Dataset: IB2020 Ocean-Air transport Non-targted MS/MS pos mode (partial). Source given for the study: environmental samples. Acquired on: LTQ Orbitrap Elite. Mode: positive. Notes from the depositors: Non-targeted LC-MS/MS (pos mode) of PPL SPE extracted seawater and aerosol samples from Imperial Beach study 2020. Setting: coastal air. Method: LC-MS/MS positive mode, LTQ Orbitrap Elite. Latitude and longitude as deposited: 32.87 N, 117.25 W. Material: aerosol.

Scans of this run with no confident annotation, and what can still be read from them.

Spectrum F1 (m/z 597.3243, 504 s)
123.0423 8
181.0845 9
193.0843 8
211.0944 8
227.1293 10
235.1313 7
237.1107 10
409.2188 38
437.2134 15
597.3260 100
Tentative composition C29H50NaO11+.
Assigned peaks: m/z 597.3260 C29H50NaO11+ precursor; m/z 437.2134 C21H34NaO8+; m/z 409.2188 C20H34NaO7+; m/z 237.1107 C13H17O4+; m/z 235.1313 C14H19O3+; m/z 181.0845 C10H13O3+

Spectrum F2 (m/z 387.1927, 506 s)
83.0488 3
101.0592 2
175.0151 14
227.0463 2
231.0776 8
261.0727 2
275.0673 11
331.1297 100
Tentative composition C21H32KO4+. Another ion of the same compound would help confirm this.
Assigned peaks: m/z 331.1297 C17H24KO4+ (loss of C4H8); m/z 275.0673 C13H16KO4+; m/z 231.0776 C12H16KO2+; m/z 175.0151 C8H8KO2+

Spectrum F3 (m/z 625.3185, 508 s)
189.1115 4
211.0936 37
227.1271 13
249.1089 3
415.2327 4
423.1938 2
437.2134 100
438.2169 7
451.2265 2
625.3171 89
Tentative composition C30H50NaO12+.
Assigned peaks: m/z 625.3171 C30H50NaO12+ precursor; m/z 437.2134 C21H34NaO8+; m/z 415.2327 C21H35O8+; m/z 227.1271 C12H19O4+; m/z 211.0936 C9H16NaO4+

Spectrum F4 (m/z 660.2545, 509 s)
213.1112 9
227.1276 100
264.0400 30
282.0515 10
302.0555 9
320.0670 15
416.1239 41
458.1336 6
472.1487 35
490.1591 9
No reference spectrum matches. Tentative formulas, best first: C35H38N3O10+ (92% of fragment height).

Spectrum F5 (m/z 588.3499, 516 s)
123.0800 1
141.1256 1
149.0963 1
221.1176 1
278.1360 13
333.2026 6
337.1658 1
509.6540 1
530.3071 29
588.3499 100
Tentative composition C31H51NNaO8+.
Assigned peaks: m/z 588.3499 C31H51NNaO8+ precursor; m/z 530.3071 C28H45NNaO7+ (loss of C3H6O); m/z 333.2026 C18H30NaO4+; m/z 278.1360 C13H21NNaO4+

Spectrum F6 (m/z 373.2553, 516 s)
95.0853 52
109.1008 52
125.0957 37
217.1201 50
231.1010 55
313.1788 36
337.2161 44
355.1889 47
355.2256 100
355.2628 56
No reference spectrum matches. Formula: undetermined. Low-mass fragments fit 125.0957 C8H13O+, 109.1008 C8H13+, 95.0853 C7H11+.

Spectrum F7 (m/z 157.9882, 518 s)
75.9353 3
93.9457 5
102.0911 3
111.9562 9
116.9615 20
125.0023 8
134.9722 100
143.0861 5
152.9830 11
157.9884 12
Reads as inorganic or metal-containing ion.

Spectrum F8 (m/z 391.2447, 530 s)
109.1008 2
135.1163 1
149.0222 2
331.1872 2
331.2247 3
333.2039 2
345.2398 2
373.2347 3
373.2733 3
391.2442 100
Tentative composition C21H36NaO5+.
Assigned peaks: m/z 391.2442 C21H36NaO5+ precursor; m/z 373.2347 C21H34NaO4+ (loss of H2O); m/z 345.2398 C20H34NaO3+ (loss of CH2O2); m/z 331.2247 C21H31O3+ (loss of H5NaO2); m/z 331.1872 C18H28NaO4+ (loss of C3H8O); m/z 149.0222 C8H5O3+; m/z 135.1163 C10H15+; m/z 109.1008 C8H13+

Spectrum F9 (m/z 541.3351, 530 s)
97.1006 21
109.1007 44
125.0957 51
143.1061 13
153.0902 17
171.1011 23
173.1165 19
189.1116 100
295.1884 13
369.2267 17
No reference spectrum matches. Formula: undetermined. Low-mass fragments fit 173.1165 C9H17O3+, 171.1011 C9H15O3+, 143.1061 C8H15O2+, 125.0957 C8H13O+, 109.1007 C8H13+, 97.1006 C7H13+.

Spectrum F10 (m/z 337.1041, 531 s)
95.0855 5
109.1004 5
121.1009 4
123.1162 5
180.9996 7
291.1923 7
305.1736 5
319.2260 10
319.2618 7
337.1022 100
Tentative composition C18H18NaO5+.

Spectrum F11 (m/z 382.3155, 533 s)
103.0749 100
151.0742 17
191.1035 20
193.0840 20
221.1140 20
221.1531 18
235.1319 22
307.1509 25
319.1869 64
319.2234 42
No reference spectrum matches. Formula: undetermined. Low-mass fragments fit 103.0749 C5H11O2+.

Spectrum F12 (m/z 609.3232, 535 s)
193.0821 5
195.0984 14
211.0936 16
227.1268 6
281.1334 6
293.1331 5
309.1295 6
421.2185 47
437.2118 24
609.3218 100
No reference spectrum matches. Formula: undetermined.

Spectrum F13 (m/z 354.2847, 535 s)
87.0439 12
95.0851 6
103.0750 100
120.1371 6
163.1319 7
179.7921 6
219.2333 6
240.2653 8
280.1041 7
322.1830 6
Ion C17H40NO6+, likely [M+NH4]+ of C17H36O6; structure open. Class: Organooxygen compounds. A better scan would help confirm this.
Candidates for C17H36O6 [M+NH4]+, with the chance of each: CCCCOCCOCCOCOCCOCCOCCCC (0.38); other (0.62)
Assigned peaks: m/z 163.1319 C8H19O3+; m/z 103.0750 C5H11O2+; m/z 95.0851 C7H11+; m/z 87.0439 C4H7O2+

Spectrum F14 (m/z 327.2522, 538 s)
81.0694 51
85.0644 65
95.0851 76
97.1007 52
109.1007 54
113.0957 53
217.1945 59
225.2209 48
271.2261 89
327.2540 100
The ion is C19H35O4+. A better scan would help confirm this.
Assigned peaks: m/z 327.2540 C19H35O4+ precursor; m/z 271.2261 C16H31O3+ (loss of C3H4O); m/z 225.2209 C15H29O+; m/z 217.1945 C16H25+; m/z 113.0957 C7H13O+; m/z 109.1007 C8H13+; m/z 97.1007 C7H13+; m/z 95.0851 C7H11+; m/z 85.0644 C5H9O+; m/z 81.0694 C6H9+

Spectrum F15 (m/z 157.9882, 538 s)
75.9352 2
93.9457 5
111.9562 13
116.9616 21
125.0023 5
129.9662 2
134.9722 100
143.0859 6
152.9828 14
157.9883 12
Reads as inorganic or metal-containing ion.

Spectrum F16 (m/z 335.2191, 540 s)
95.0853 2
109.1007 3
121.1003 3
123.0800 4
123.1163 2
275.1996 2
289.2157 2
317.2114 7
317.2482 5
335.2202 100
Tentative composition C18H32NaO4+. A better scan would help confirm this.
Assigned peaks: m/z 335.2202 C18H32NaO4+ precursor; m/z 275.1996 C18H27O2+ (loss of H5NaO2); m/z 123.1163 C9H15+; m/z 123.0800 C8H11O+; m/z 121.1003 C9H13+; m/z 109.1007 C8H13+; m/z 95.0853 C7H11+

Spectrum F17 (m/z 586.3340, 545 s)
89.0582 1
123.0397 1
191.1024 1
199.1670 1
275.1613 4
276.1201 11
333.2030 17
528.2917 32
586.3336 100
Tentative composition C31H49NNaO8+.
Assigned peaks: m/z 586.3336 C31H49NNaO8+ precursor; m/z 528.2917 C28H43NNaO7+ (loss of C3H6O); m/z 333.2030 C18H30NaO4+; m/z 276.1201 C13H19NNaO4+; m/z 275.1613 C15H24NaO3+

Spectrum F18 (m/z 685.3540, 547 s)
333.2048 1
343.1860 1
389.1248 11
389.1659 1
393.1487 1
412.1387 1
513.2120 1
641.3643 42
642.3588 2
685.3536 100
Ion C36H54NaO11+, likely [M+Na]+ of C36H54O11; structure open.
Assigned peaks: m/z 685.3536 C36H54NaO11+ precursor; m/z 641.3643 C35H54NaO9+ (loss of CO2)

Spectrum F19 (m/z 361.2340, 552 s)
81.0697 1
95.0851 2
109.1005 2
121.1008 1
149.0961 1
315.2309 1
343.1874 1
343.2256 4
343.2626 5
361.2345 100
Tentative composition C20H34NaO4+.
Assigned peaks: m/z 361.2345 C20H34NaO4+ precursor; m/z 149.0961 C10H13O+; m/z 121.1008 C9H13+; m/z 109.1005 C8H13+; m/z 95.0851 C7H11+; m/z 81.0697 C6H9+

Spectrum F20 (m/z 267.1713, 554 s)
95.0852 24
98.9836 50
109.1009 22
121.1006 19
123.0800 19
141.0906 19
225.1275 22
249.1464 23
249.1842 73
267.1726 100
Tentative composition C12H28O4P+.
Assigned peaks: m/z 267.1726 C12H28O4P+ precursor; m/z 123.0800 C8H11O+; m/z 121.1006 C9H13+; m/z 109.1009 C8H13+; m/z 98.9836 H4O4P+; m/z 95.0852 C7H11+

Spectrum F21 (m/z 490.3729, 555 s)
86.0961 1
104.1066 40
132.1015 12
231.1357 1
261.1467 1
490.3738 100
Likely LDGCC 16:0, CCCCCCCCCCCCCCCC(=O)OCC(O)COC(OCC[N+](C)(C)C)C(=O)[O-] or a close isomer (C26H51NO7, [M+H]+).
Candidates for C26H51NO7 [M+H]+, with the chance of each: LDGCC 16:0, CCCCCCCCCCCCCCCC(=O)OCC(O)COC(OCC[N+](C)(C)C)C(=O)[O-] (0.84); other (0.16)
Assigned peaks: m/z 490.3738 C26H52NO7+ precursor; m/z 132.1015 C6H14NO2+; m/z 104.1066 C5H14NO+

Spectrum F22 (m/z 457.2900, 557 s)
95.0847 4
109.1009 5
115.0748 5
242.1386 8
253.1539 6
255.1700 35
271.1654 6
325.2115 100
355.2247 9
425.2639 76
Tentative composition C23H41N2O7+.
Assigned peaks: m/z 425.2639 C22H37N2O6+ (loss of CH4O); m/z 325.2115 C17H29N2O4+; m/z 271.1654 C13H23N2O4+; m/z 255.1700 C13H23N2O3+; m/z 253.1539 C13H21N2O3+; m/z 242.1386 C12H20NO4+; m/z 115.0748 C6H11O2+; m/z 109.1009 C8H13+

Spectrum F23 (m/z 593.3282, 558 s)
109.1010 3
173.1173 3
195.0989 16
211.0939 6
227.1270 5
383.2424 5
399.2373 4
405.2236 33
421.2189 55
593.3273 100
Tentative composition C30H50NaO10+.
Assigned peaks: m/z 593.3273 C30H50NaO10+ precursor; m/z 421.2189 C21H34NaO7+; m/z 405.2236 C21H34NaO6+; m/z 399.2373 C21H35O7+; m/z 383.2424 C21H35O6+; m/z 227.1270 C12H19O4+; m/z 211.0939 C9H16NaO4+; m/z 195.0989 C9H16NaO3+; m/z 173.1173 C9H17O3+; m/z 109.1010 C8H13+

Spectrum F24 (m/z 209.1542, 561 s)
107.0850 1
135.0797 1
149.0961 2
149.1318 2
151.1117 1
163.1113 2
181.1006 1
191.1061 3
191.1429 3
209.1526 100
Ion C13H21O2+, likely [M+H]+ of C13H20O2; structure open.
Assigned peaks: m/z 209.1526 C13H21O2+ precursor; m/z 191.1429 C13H19O+ (loss of H2O); m/z 163.1113 C11H15O+ (loss of C2H6O); m/z 151.1117 C10H15O+ (loss of C3H6O); m/z 149.1318 C11H17+ (loss of C2H4O2); m/z 149.0961 C10H13O+ (loss of C3H8O); m/z 135.0797 C9H11O+ (loss of C4H10O); m/z 107.0850 C8H11+

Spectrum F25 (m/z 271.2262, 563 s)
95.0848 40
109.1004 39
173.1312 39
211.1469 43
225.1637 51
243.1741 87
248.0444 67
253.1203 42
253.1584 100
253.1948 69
Tentative composition C16H31O3+. A better scan would help confirm this.

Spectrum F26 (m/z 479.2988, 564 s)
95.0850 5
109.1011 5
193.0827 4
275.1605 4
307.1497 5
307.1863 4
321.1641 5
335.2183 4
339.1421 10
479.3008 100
The ion is C27H43O7+. A better scan would help confirm this.

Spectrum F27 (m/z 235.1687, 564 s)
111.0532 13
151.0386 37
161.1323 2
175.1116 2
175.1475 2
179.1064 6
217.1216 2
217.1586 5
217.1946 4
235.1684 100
Ion C15H23O2+, likely [M+H]+ of C15H22O2; structure open.

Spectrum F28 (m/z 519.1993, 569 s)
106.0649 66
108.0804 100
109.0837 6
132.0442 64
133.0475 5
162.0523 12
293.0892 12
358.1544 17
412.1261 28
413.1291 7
Ion C29H26F3N4O2+, likely [M+H]+ of C29H25F3N4O2; structure open. Class: Benzene and substituted derivatives.
Assigned peaks: m/z 412.1261 C22H17F3N3O2+; m/z 358.1544 C22H20N3O2+; m/z 293.0892 C15H12F3N2O+; m/z 162.0523 C7H7F3N+; m/z 108.0804 C7H10N+; m/z 106.0649 C7H8N+

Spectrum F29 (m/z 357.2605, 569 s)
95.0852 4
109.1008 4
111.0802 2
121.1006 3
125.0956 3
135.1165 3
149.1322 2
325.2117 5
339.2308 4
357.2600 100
Ion C18H38NaO5+, likely [M+Na]+ of C18H38O5; structure open. Class: Organooxygen compounds. Another ion of the same compound would help confirm this.
Assigned peaks: m/z 357.2600 C18H38NaO5+ precursor; m/z 149.1322 C11H17+; m/z 135.1165 C10H15+; m/z 125.0956 C8H13O+; m/z 121.1006 C9H13+; m/z 111.0802 C7H11O+; m/z 109.1008 C8H13+; m/z 95.0852 C7H11+

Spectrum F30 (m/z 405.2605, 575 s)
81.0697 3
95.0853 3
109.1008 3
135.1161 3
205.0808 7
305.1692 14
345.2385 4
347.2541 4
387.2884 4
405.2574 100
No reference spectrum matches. Formula: undetermined. Losses from the precursor: C2H4O2 to 345.2385. Low-mass fragments fit 135.1161 C10H15+, 109.1008 C8H13+, 95.0853 C7H11+, 81.0697 C6H9+.

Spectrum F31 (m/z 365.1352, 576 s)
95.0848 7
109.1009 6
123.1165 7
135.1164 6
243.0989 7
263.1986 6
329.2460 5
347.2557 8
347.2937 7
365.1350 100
Tentative composition C20H22NaO5+. A better scan would help confirm this.
Assigned peaks: m/z 365.1350 C20H22NaO5+ precursor; m/z 243.0989 C13H16NaO3+; m/z 135.1164 C10H15+; m/z 123.1165 C9H15+; m/z 109.1009 C8H13+; m/z 95.0848 C7H11+

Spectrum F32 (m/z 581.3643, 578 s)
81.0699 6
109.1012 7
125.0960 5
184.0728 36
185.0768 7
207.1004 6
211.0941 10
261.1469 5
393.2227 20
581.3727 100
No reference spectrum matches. Formula: undetermined. Low-mass fragments fit 125.0960 C8H13O+, 109.1012 C8H13+, 81.0699 C6H9+.

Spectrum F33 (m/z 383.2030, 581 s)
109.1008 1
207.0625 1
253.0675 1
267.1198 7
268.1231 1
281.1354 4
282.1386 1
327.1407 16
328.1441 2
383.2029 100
[M+Na]+ of C18H32O7, probably Tributyl citrate, CCCCOC(=O)CC(O)(CC(=O)OCCCC)C(=O)OCCCC. Class: Carboxylic acids and derivatives.
Candidates for C18H32O7 [M+Na]+, with the chance of each: Tributyl citrate, CCCCOC(=O)CC(O)(CC(=O)OCCCC)C(=O)OCCCC (0.86); tris(2-methylpropyl) 2-hydroxypropane-1,2,3-tricarboxylate, CC(C)COC(=O)CC(O)(CC(=O)OCC(C)C)C(=O)OCC(C)C (0.06); other (0.08)
Assigned peaks: m/z 383.2029 C18H32NaO7+ precursor; m/z 327.1407 C14H24NaO7+ (loss of C4H8); m/z 281.1354 C13H22NaO5+; m/z 267.1198 C12H20NaO5+; m/z 207.0625 C9H12NaO4+; m/z 109.1008 C8H13+

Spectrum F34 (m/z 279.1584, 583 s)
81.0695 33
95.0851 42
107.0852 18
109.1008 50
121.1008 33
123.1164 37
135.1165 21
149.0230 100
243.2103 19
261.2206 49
Ion C16H23O4+, likely [M+H]+ of C16H22O4; structure open. Class: Benzene and substituted derivatives.
Candidates for C16H22O4 [M+H]+, with the chance of each: Dibutyl phthalate, CCCCOC(=O)c1ccccc1C(=O)OCCCC (0.20); Diisobutyl phthalate, CC(C)COC(=O)c1ccccc1C(=O)OCC(C)C (0.11); MEHP, CCCCC(CC)COC(=O)c1ccccc1C(=O)O (0.06); Octyl hydrogen phthalate, CCCCCCCCOC(=O)c1ccccc1C(=O)O (0.04); other (0.59)
Assigned peaks: m/z 149.0230 C8H5O3+; m/z 135.1165 C10H15+; m/z 123.1164 C9H15+; m/z 121.1008 C9H13+; m/z 109.1008 C8H13+; m/z 107.0852 C8H11+; m/z 95.0851 C7H11+; m/z 81.0695 C6H9+
